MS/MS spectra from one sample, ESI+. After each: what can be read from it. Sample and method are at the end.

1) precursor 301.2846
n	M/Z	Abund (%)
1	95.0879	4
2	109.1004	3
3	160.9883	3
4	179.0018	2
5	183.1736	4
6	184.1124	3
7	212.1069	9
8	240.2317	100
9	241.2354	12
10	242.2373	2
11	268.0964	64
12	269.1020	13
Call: Tentatively lauramidopropyl dimethylamine oxide, CCCCCCCCCCCC(=O)NCCC[N+](C)(C)[O-] or a related isomer (C17H36N2O2, [M+H]+). (p = 0.69). RT 5.2 min.
Candidates for C17H36N2O2 [M+H]+, with the chance of each: lauramidopropyl dimethylamine oxide, CCCCCCCCCCCC(=O)NCCC[N+](C)(C)[O-] 0.69; other 0.31
Peak assignments: 240.2317 C15H30NO+ (C2H7NO lost)

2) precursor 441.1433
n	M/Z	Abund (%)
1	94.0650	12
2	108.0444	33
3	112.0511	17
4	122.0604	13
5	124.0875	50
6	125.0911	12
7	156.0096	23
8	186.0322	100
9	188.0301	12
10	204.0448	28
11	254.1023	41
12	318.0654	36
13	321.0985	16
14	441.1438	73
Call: Likely Cc1cc(C)nc(NS(=O)(=O)c2ccc(NC3OC(CO)C(O)C(O)C3O)cc2)n1 (C18H24N4O7S, [M+H]+). Likely class: Benzene and substituted derivatives. (p = 0.75). RT 2.0 min.
Candidates for C18H24N4O7S [M+H]+, with the chance of each: Cc1cc(C)nc(NS(=O)(=O)c2ccc(NC3OC(CO)C(O)C(O)C3O)cc2)n1 0.75; other 0.25
Peak assignments: 94.0650 C6H8N+; 108.0444 C6H6NO+; 112.0511 C4H6N3O+; 122.0604 C7H8NO+; 124.0875 C6H10N3+ (piece *Nc1nc(C)cc(C)n1); 188.0301 C5H6N3O5+; 254.1023 C12H16NO5+ (piece *c1ccc(NC2OC(CO)C(O)C(O)C2O)cc1); 318.0654 C12H16NO7S+ (piece *S(=O)(=O)c1ccc(NC2OC(CO)C(O)C(O)C2O)cc1); 441.1438 C18H25N4O7S+ (precursor)

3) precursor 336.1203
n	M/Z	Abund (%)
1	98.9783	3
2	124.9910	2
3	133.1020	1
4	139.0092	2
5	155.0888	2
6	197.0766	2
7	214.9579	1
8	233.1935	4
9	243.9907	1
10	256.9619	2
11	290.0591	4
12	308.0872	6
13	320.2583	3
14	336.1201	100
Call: Tentative composition C18H19NNaO4+. This scan alone may not settle the call. RT 5.5 min.

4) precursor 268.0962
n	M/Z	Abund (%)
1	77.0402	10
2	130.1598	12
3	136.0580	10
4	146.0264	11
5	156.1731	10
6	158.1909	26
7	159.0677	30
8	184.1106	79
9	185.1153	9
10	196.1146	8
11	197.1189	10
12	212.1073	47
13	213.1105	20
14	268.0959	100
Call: Tentative composition C16H14NO3+. (p = 0.84). RT 5.6 min.
Candidates for C16H15NO4 [M+H-H2O]+, with the chance of each: Coumarin 343, O=C(O)c1cc2cc3c4c(c2oc1=O)CCCN4CCC3 0.30; other 0.70
Peak assignments: 184.1106 C13H14N+ (C3O3 lost); 212.1073 C14H14NO+ (C2O2 lost); 268.0959 C16H14NO3+ (precursor)

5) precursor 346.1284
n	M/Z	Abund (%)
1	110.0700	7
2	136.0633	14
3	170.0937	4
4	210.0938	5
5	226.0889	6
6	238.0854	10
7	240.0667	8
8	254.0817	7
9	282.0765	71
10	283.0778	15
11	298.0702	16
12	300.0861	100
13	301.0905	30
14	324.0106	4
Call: C18H20NO6+; most likely C18H19NO6 as [M+H]+. No structure assigned. (p = 0.82). RT 3.8 min.
Peak assignments: 238.0854 C15H12NO2+; 240.0667 C14H10NO3+; 254.0817 C15H12NO3+ (C3H8O3 lost); 282.0765 C16H12NO4+ (C2H8O2 lost); 298.0702 C16H12NO5+ (C2H8O lost); 300.0861 C16H14NO5+ (C2H6O lost)

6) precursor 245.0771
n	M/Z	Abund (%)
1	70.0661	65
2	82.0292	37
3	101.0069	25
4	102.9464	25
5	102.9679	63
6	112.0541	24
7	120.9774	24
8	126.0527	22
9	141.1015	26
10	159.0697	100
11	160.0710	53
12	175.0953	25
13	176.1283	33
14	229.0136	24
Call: No confident match or formula. RT 5.3 min.

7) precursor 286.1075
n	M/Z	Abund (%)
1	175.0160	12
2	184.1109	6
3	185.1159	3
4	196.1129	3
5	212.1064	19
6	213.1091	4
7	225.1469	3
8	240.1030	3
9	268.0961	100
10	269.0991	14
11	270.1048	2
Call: Likely Coumarin 343, O=C(O)c1cc2cc3c4c(c2oc1=O)CCCN4CCC3 (C16H15NO4, [M+H]+). Likely class: Coumarins and derivatives. (p = 0.82). RT 5.1 min.
Candidates for C16H15NO4 [M+H]+, with the chance of each: Coumarin 343, O=C(O)c1cc2cc3c4c(c2oc1=O)CCCN4CCC3 0.82; other 0.18
Peak assignments: 184.1109 C13H14N+; 212.1064 C14H14NO+ (C2H2O3 lost); 268.0961 C16H14NO3+ (H2O lost)

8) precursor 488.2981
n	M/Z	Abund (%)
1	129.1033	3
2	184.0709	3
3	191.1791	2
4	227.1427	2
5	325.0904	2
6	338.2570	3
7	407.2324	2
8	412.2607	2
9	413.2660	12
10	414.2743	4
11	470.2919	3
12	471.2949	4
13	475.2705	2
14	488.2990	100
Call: Tentative composition C26H43NNaO6+. Likely class: Steroids and steroid derivatives. (p = 0.88). RT 4.7 min.
Peak assignments: 191.1791 C14H23+; 227.1427 C16H19O+; 413.2660 C24H38NaO4+ (C2H5NO2 lost); 488.2990 C26H43NNaO6+ (precursor)

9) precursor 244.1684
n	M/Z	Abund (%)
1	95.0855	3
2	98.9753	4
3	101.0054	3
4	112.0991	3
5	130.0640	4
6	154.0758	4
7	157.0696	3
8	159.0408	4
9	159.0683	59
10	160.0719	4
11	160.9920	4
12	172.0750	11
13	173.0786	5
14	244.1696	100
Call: C16H22NO+; most likely C16H21NO as [M+H]+. No structure assigned. This scan alone may not settle the call. (p = 0.91). RT 5.3 min.
Candidates for C16H21NO [M+H]+, with the chance of each: HHQ, CCCCCCCc1cc(=O)c2ccccc2[nH]1 0.40; 2-(5-methylhexyl)-1H-quinolin-4-one, CC(C)CCCCc1cc(=O)c2ccccc2[nH]1 0.20; other 0.40
Peak assignments: 95.0855 C7H11+; 130.0640 C9H8N+; 172.0750 C11H10NO+ (C5H12 lost); 244.1696 C16H22NO+ (precursor)

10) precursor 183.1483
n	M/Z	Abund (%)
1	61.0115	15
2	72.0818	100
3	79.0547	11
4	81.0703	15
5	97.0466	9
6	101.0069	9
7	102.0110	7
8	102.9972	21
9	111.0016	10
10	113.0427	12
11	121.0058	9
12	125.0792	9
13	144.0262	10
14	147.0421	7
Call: Ion formula C10H19N2O+; adduct and structure open. This scan alone may not settle the call. (p = 0.94). RT 3.5 min.
Candidates for C10H20N2O2 [M+H-H2O]+, with the chance of each: Valrocemide, CCCC(CCC)C(=O)NCC(N)=O 0.27; other 0.73
Peak assignments: 72.0818 C4H10N+; 79.0547 C6H7+; 81.0703 C6H9+

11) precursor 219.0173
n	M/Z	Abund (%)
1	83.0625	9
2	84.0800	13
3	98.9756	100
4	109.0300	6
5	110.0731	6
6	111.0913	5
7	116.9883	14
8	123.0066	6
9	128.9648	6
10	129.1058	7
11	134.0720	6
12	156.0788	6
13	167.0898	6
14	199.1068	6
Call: Reads as inorganic or metal-containing ion. This scan alone may not settle the call. (p = 0.76). RT 2.4 min.

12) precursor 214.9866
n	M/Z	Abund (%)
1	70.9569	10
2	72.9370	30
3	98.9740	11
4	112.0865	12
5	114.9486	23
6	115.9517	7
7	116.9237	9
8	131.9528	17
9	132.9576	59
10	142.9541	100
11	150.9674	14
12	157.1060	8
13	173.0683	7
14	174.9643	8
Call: Reads as inorganic or metal-containing ion. (p = 0.80). RT 0.7 min.

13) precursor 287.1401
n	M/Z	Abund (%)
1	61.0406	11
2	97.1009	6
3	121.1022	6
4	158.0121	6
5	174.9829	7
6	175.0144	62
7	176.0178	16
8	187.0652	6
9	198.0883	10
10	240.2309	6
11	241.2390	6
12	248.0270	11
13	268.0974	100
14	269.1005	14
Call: Unassigned. RT 5.0 min.

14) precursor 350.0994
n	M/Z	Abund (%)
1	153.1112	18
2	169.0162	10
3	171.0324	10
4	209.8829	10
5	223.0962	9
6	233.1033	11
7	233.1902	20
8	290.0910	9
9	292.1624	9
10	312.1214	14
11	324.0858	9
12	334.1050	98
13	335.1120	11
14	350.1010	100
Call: Tentative composition C18H17NNaO5+. This scan alone may not settle the call. RT 4.5 min.

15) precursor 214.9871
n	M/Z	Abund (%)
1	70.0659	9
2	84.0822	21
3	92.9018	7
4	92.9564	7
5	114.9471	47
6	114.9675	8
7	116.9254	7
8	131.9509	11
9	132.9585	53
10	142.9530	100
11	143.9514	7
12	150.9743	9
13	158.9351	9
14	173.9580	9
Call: Reads as inorganic or metal-containing ion. (p = 0.80). RT 2.6 min.

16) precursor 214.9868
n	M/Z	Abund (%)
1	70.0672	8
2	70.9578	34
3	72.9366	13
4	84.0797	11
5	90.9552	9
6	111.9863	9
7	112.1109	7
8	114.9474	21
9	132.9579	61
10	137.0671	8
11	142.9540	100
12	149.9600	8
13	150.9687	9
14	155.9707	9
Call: Reads as inorganic or metal-containing ion. (p = 0.80). RT 2.2 min.

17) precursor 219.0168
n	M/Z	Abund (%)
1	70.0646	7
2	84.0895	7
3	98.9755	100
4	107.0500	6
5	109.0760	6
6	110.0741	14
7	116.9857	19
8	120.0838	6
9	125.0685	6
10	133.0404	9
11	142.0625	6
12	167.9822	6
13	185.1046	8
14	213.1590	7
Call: Reads as inorganic or metal-containing ion. This scan alone may not settle the call. (p = 0.70). RT 2.0 min.

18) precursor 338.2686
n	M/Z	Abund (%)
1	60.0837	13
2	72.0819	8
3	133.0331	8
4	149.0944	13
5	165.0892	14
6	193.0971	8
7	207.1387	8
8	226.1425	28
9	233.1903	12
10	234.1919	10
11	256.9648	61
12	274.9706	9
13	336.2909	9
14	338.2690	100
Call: Tentative composition C20H36NO3+. RT 5.4 min.

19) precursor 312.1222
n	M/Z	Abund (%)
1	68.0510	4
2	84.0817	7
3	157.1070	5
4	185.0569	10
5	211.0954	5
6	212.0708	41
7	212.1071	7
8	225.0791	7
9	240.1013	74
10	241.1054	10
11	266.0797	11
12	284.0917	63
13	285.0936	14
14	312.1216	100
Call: C18H18NO4+; most likely C18H17NO4 as [M+H]+. No structure assigned. (p = 0.80). RT 4.5 min.
Candidates for C18H17NO4 [M+H]+, with the chance of each: CCOC(=O)c1oc2c(c1C)c(=O)n1c3c(cccc23)CCC1 (in silico) 0.10; other 0.90
Peak assignments: 84.0817 C5H10N+; 212.0708 C13H10NO2+; 212.1071 C14H14NO+; 240.1013 C15H14NO2+ (C3H4O2 lost); 266.0797 C16H12NO3+ (C2H6O lost); 284.0917 C16H14NO4+ (C2H4 lost); 312.1216 C18H18NO4+ (precursor)

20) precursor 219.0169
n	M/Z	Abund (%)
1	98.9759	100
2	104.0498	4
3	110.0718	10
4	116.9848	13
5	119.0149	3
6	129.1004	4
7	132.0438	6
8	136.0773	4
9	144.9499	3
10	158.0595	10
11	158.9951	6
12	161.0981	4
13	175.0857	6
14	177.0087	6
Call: Reads as inorganic or metal-containing ion. This scan alone may not settle the call. (p = 0.71). RT 0.8 min.

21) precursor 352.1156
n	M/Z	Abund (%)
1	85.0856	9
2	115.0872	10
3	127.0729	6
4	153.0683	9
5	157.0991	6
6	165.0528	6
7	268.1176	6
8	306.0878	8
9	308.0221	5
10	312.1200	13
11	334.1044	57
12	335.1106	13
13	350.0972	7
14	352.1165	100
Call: Tentative composition C20H18NO5+. This scan alone may not settle the call. (p = 0.76). RT 4.4 min.
Peak assignments: 334.1044 C20H16NO4+ (H2O lost); 352.1165 C20H18NO5+ (precursor)

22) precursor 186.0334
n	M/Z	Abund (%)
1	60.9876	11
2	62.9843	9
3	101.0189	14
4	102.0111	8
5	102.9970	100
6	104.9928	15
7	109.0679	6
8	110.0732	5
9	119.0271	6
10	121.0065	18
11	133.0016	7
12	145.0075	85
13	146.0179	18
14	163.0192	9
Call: Formula candidates: C6H8N3O2S+, score 0.13. RT 2.3 min.

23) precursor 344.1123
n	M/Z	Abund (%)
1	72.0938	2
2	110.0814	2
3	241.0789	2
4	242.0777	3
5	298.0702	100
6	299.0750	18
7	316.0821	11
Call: Reads as metal adduct ion. (p = 0.62). RT 4.0 min.

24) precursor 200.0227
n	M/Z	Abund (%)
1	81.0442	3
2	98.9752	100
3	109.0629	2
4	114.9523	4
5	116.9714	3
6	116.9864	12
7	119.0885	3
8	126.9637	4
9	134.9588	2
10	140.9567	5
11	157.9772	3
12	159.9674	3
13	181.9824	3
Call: Reads as inorganic or metal-containing ion. (p = 0.80). RT 4.6 min.

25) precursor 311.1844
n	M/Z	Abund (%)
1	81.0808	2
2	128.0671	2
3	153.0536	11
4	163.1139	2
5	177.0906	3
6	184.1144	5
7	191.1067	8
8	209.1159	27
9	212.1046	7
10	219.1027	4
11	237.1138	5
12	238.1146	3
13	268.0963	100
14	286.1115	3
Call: Tentative composition C17H27O5+. This scan alone may not settle the call. Much of the strong signal is not assigned to this ion. RT 5.5 min.

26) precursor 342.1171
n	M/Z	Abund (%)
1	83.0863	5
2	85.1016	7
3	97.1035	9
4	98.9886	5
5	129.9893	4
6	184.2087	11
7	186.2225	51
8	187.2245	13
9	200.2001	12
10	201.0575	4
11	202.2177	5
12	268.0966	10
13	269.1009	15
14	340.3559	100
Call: No confident match or formula. RT 5.7 min.

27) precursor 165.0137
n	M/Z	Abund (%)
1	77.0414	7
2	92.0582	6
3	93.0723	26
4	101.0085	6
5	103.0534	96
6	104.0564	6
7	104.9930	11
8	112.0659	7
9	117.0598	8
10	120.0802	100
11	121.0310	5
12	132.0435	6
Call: Neutral losses: C2H4O2 to 104.9930. RT 0.9 min.

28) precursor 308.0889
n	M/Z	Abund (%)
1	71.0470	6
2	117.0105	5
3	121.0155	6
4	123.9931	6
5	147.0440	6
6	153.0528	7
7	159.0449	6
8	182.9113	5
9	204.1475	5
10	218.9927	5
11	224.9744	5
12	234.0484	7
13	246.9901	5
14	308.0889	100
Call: Tentative composition C16H15NNaO4+. This scan alone may not settle the call. RT 5.2 min.

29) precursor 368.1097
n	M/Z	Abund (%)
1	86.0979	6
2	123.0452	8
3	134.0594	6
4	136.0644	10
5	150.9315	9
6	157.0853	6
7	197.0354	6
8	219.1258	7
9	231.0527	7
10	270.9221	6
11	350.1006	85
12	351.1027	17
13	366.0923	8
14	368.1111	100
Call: Tentative composition C18H19NNaO6+. This scan alone may not settle the call. (p = 0.76). RT 3.8 min.
Peak assignments: 134.0594 C8H8NO+; 157.0853 C8H13O3+; 350.1006 C18H17NNaO5+ (H2O lost); 368.1111 C18H19NNaO6+ (precursor)

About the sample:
MS platform: impact
Run details: run type: medium control; setting: static 24-well plate, 37 C; time: 72 h; medium: SDSU artificial sputum medium
Dataset: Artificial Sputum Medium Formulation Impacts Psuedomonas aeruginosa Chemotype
